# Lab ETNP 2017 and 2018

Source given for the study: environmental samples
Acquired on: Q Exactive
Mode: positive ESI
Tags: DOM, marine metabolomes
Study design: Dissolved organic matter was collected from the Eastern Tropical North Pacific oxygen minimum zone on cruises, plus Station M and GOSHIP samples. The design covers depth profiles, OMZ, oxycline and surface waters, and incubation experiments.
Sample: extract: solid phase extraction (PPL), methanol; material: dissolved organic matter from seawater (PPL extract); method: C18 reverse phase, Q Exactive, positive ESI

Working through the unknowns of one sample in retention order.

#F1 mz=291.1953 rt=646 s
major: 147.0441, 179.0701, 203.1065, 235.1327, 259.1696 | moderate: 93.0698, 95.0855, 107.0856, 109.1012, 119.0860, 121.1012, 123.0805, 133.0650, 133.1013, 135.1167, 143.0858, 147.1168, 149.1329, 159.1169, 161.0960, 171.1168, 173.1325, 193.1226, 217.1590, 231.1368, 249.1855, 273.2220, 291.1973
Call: [M+H]+ of C18H26O3; a weak lead is COC(=O)C=Cc1cc(C(C)(C)C)c(O)c(C(C)(C)C)c1 or something close to it.
Annotated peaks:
  m/z 93.0698 C7H9+ (loss of C11H18O3)
  m/z 95.0855 C7H11+ (loss of C11H16O3)
  m/z 107.0856 C8H11+ (loss of C10H16O3)
  m/z 109.1012 C8H13+ (loss of C10H14O3)
  m/z 119.0860 C9H11+ (loss of C9H16O3)
  m/z 121.1012 C9H13+ (loss of C9H14O3)
  m/z 123.0805 C8H11O+ (loss of C10H16O2)
  m/z 133.0650 C9H9O+ (loss of C9H18O2)
  m/z 133.1013 C10H13+ (loss of C8H14O3)
  m/z 135.1167 C10H15+ (loss of C8H12O3)
  m/z 143.0858 C11H11+ (loss of C7H16O3)
  m/z 147.0441 C9H7O2+ (loss of C9H20O)
  m/z 147.1168 C11H15+ (loss of C7H12O3)
  m/z 149.1329 C11H17+ (loss of C7H10O3)
  m/z 159.1169 C12H15+ (loss of C6H12O3)
  m/z 161.0960 C11H13O+ (loss of C7H14O2)
  m/z 171.1168 C13H15+ (loss of C5H12O3)
  m/z 173.1325 C13H17+ (loss of C5H10O3)
  m/z 179.0701 C10H11O3+ (loss of C8H16)
  m/z 193.1226 C12H17O2+ (loss of C6H10O)
  m/z 203.1065 C13H15O2+ (loss of C5H12O)
  m/z 217.1590 C15H21O+ (loss of C3H6O2)
  m/z 235.1327 C14H19O3+ (loss of C4H8)
  m/z 249.1855 C16H25O2+ (loss of C2H2O)
  m/z 259.1696 C17H23O2+ (loss of CH4O)
  m/z 291.1973 precursor
Chance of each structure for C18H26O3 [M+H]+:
  COC(=O)C=Cc1cc(C(C)(C)C)c(O)c(C(C)(C)C)c1 (0.27)
  COC(=O)C=Cc1cc(C(C)(C)C)cc(C(C)(C)C)c1O (0.03)
  none of these (0.70)

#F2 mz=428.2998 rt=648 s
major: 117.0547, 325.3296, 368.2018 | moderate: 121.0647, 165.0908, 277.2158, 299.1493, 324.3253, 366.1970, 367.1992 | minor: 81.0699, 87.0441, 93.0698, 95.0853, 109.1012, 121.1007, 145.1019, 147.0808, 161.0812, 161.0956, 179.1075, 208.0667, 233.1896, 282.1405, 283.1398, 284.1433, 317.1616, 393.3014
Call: Composition C23H42NO6+; not identified further.

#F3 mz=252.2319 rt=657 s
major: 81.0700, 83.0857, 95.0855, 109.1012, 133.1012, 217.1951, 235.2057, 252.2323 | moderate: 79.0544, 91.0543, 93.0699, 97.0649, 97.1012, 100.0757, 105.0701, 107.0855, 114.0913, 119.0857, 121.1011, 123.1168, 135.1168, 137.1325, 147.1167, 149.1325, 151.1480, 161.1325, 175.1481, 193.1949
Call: Tentatively the lipid FA 16:2 amide (C16H29NO, [M+H]+).
Annotated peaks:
  m/z 79.0544 C6H7+ (loss of C10H23NO)
  m/z 81.0700 C6H9+ (loss of C10H21NO)
  m/z 83.0857 C6H11+ (loss of C10H19NO)
  m/z 91.0543 C7H7+ (loss of C9H23NO)
  m/z 93.0699 C7H9+ (loss of C9H21NO)
  m/z 95.0855 C7H11+ (loss of C9H19NO)
  m/z 97.0649 C6H9O+ (loss of C10H21N)
  m/z 97.1012 C7H13+ (loss of C9H17NO)
  m/z 100.0757 C5H10NO+ (loss of C11H20)
  m/z 105.0701 C8H9+ (loss of C8H21NO)
  m/z 107.0855 C8H11+ (loss of C8H19NO)
  m/z 109.1012 C8H13+ (loss of C8H17NO)
  m/z 114.0913 C6H12NO+ (loss of C10H18)
  m/z 119.0857 C9H11+ (loss of C7H19NO)
  m/z 121.1011 C9H13+ (loss of C7H17NO)
  m/z 123.1168 C9H15+ (loss of C7H15NO)
  m/z 133.1012 C10H13+ (loss of C6H17NO)
  m/z 135.1168 C10H15+ (loss of C6H15NO)
  m/z 137.1325 C10H17+ (loss of C6H13NO)
  m/z 149.1325 C11H17+ (loss of C5H13NO)
  m/z 151.1480 C11H19+ (loss of C5H11NO)
  m/z 175.1481 C13H19+ (loss of C3H11NO)
  m/z 193.1949 C14H25+ (loss of C2H5NO)
  m/z 217.1951 C16H25+ (loss of H2O + NH3)
  m/z 235.2057 C16H27O+ (loss of NH3)
  m/z 252.2323 precursor

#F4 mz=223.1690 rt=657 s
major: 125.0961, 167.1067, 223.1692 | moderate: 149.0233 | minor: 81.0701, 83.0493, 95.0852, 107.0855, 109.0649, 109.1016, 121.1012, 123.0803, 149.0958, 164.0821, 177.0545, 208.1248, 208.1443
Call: Likely formula C14H22O2 ([M+H]+, ion C14H23O2+).
Annotated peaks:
  m/z 107.0855 C8H11+ (loss of C6H12O2)
  m/z 109.0649 C7H9O+ (loss of C7H14O)
  m/z 123.0803 C8H11O+ (loss of C6H12O)
  m/z 125.0961 C8H13O+ (loss of C6H10O)
  m/z 149.0958 C10H13O+ (loss of C4H10O)
  m/z 167.1067 C10H15O2+ (loss of C4H8)
  m/z 223.1692 precursor

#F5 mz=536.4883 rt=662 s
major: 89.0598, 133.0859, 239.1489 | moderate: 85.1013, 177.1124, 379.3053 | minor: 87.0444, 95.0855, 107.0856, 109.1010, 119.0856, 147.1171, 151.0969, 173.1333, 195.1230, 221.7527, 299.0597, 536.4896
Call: Likely formula C30H62O6 ([M+NH4]+, ion C30H66NO6+).
Annotated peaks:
  m/z 85.1013 C6H13+
  m/z 151.0969 C6H15O4+
  m/z 195.1230 C8H19O5+
  m/z 239.1489 C10H23O6+
  m/z 379.3053 C20H43O6+ (loss of C10H23N)
  m/z 536.4896 precursor
Chance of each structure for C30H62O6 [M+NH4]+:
  CCCCCCCCCCOCCOCCOCCOCCOCCOCCCCCCCCCC (0.25)
  CCCCCCCCCCCCCCCCCCCCOCCOCCOCCOCCOCCO (in silico) (0.10)
  none of these (0.65)

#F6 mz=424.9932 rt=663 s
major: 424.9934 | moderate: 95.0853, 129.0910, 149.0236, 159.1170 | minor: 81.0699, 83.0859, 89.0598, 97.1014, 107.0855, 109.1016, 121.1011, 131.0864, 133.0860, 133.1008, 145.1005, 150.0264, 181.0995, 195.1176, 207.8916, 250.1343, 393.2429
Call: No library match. No confident formula. Low-mass fragments fit 159.1170 C12H15+, 133.1008 C10H13+, 133.0860 C6H13O3+, 129.0910 C7H13O2+, 121.1011 C9H13+, 109.1016 C8H13+, 107.0855 C8H11+, 97.1014 C7H13+, 95.0853 C7H11+, 89.0598 C4H9O2+, 83.0859 C6H11+, 81.0699 C6H9+.

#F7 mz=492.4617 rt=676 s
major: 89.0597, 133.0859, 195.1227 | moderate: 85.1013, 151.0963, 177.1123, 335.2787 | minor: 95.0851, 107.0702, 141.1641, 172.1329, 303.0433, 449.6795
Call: Tentative composition C28H62NO5+. Class: Organooxygen compounds.
Annotated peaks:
  m/z 85.1013 C6H13+
  m/z 107.0702 C4H11O3+
  m/z 151.0963 C6H15O4+
  m/z 195.1227 C8H19O5+
  m/z 335.2787 C18H39O5+ (loss of C10H23N)
Chance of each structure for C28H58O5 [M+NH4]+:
  1-[2-[2-[2-(2-decoxyethoxy)ethoxy]ethoxy]ethoxy]decane, CCCCCCCCCCOCCOCCOCCOCCOCCCCCCCCCC (0.27)
  none of these (0.73)

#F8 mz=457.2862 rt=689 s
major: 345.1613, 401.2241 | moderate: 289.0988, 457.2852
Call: Likely formula C28H41O3P ([M+H]+, ion C28H42O3P+).
Annotated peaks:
  m/z 289.0988 C16H18O3P+ (loss of C12H24)
  m/z 345.1613 C20H26O3P+ (loss of C8H16)
  m/z 401.2241 C24H34O3P+ (loss of C4H8)
  m/z 457.2852 precursor
Chance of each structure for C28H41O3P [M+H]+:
  CC(C)(C)c1cc(C(C)(C)C)c2op(O)oc3c(C(C)(C)C)cc(C(C)(C)C)cc3c2c1 (0.27)
  none of these (0.73)

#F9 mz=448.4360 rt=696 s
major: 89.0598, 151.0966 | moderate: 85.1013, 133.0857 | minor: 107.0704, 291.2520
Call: Likely formula C26H54O4 ([M+NH4]+, ion C26H58NO4+). Class: Organooxygen compounds.
Annotated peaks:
  m/z 85.1013 C6H13+
  m/z 107.0704 C4H11O3+
  m/z 151.0966 C6H15O4+
Chance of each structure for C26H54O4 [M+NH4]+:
  2-[2-(2-icosoxyethoxy)ethoxy]ethanol, CCCCCCCCCCCCCCCCCCCCOCCOCCOCCO (0.30)
  1-[2-[2-(2-decoxyethoxy)ethoxy]ethoxy]decane, CCCCCCCCCCOCCOCCOCCOCCCCCCCCCC (0.30)
  CC(C)CCCC(C)CCCC(C)CCCC(C)CCOCCOCCOCCO (0.05)
  CC(C)CCCC(C)CCOCCOCCOCCOCCC(C)CCCC(C)C (0.04)
  none of these (0.31)

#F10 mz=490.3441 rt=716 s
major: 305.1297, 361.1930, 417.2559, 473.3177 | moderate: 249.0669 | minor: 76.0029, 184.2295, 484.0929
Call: Tentative composition C29H49NO3P+. Class: Benzene and substituted derivatives.
Annotated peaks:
  m/z 249.0669 C13H14O3P+
  m/z 305.1297 C17H22O3P+ (loss of C12H27N)
  m/z 361.1930 C21H30O3P+ (loss of C8H19N)
  m/z 417.2559 C25H38O3P+ (loss of C4H11N)
  m/z 473.3177 C29H46O3P+ (loss of NH3)
Chance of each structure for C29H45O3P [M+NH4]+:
  bis(2,4-ditert-butylphenyl) methyl phosphite, COP(Oc1ccc(C(C)(C)C)cc1C(C)(C)C)Oc1ccc(C(C)(C)C)cc1C(C)(C)C (0.30)
  CC(C)(C)c1ccc(OP(C)(=O)Oc2ccc(C(C)(C)C)cc2C(C)(C)C)c(C(C)(C)C)c1 (0.11)
  none of these (0.59)

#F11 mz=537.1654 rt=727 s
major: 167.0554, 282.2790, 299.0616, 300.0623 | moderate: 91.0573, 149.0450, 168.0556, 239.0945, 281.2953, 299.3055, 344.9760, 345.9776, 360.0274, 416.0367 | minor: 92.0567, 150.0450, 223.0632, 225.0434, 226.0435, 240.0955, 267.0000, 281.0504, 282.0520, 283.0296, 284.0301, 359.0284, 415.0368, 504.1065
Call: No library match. No confident formula. Low-mass fragments fit 168.0556 C10H6N3+, 149.0450 C5H9O5+.

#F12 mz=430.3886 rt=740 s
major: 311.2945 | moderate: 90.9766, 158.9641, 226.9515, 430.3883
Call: [M]+ of C25H52NO4; a weak lead is bis(2-hydroxyethyl)-methyl-(2-octadecanoyloxyethyl)azanium, CCCCCCCCCCCCCCCCCC(=O)OCC[N+](C)(CCO)CCO or something close to it. This scan alone may not settle the call.
Annotated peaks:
  m/z 311.2945 C20H39O2+ (loss of C5H13NO2)
  m/z 430.3883 precursor
Chance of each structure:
  bis(2-hydroxyethyl)-methyl-(2-octadecanoyloxyethyl)azanium, CCCCCCCCCCCCCCCCCC(=O)OCC[N+](C)(CCO)CCO as [M]+ (0.56)
  2-(2-prop-2-enoxyethoxy)ethyl octadecanoate, C=CCOCCOCCOC(=O)CCCCCCCCCCCCCCCCC as [M+NH4]+ (0.03)
  2-[2-[2-(methylamino)ethoxy]ethoxy]ethyl octadecanoate, CCCCCCCCCCCCCCCCCC(=O)OCCOCCOCCNC as [M+H]+ (0.03)
  none of these (0.38)
